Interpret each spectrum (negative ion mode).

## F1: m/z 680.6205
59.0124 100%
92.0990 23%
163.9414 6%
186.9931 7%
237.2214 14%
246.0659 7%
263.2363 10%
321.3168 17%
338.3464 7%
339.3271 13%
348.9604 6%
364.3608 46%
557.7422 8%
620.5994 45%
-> Tentative composition C42H82NO5-. Another ion of the same compound would help confirm this. Elutes at 3.6 min. Collision energy 32.5.

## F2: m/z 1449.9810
111.8784 5%
123.9643 5%
136.0050 5%
152.9948 44% C3H6O5P-
279.2332 100% C18H31O2-
281.2489 18% C18H33O2-
369.3767 5%
415.2238 27% C21H36O6P-
433.2347 13% C21H38O7P-
443.0277 5%
559.1840 5%
618.0367 5%
695.4681 7%
-> C81H143O17P2-; most likely C81H144O17P2 as [M-H]-. No structure assigned. Class: Glycerophospholipids. A better scan would help confirm this. Confidence 0.72. Elutes at 3.5 min. Collision energy 32.5.

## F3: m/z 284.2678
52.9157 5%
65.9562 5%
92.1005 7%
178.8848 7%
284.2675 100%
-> Tentative composition C18H35O2-. What was isolated is the M+1 isotope of that ion. Elutes at 4.8 min. Collision energy 32.5.

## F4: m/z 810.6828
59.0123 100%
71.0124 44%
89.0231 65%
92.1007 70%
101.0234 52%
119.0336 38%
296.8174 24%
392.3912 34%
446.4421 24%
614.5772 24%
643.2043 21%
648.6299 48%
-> Tentative composition C48H92NO8-. Elutes at 3.5 min. Collision energy 32.5.

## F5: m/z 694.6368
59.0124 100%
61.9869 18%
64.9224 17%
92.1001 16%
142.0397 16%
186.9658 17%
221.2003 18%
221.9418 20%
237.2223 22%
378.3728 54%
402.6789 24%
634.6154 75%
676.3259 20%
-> Tentative composition C43H84NO5-. A better scan would help confirm this. Elutes at 3.6 min. Collision energy 32.5.

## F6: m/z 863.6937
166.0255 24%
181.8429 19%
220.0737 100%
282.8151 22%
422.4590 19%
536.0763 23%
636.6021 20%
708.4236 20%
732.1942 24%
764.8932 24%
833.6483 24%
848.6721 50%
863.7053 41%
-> The ion is C59H91O4-. A better scan would help confirm this. Elutes at 3.7 min. Collision energy 32.5.

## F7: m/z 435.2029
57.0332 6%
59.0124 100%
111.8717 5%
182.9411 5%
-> Tentative composition C23H31O8-. Elutes at 4.7 min. Collision energy 32.5.

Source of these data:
Organism or sample type: Homo sapiens
Acquired on: Thermo Q Exactive Orbitrap
Run details: extract: methanol; method: negative ion mode, C18 reversed phase; material: melanoma cells; strain: A375; chromatography: Reversed phase; Phenomenex Kinetex C18 (30 x 2.1mm,1.7 um)
Study: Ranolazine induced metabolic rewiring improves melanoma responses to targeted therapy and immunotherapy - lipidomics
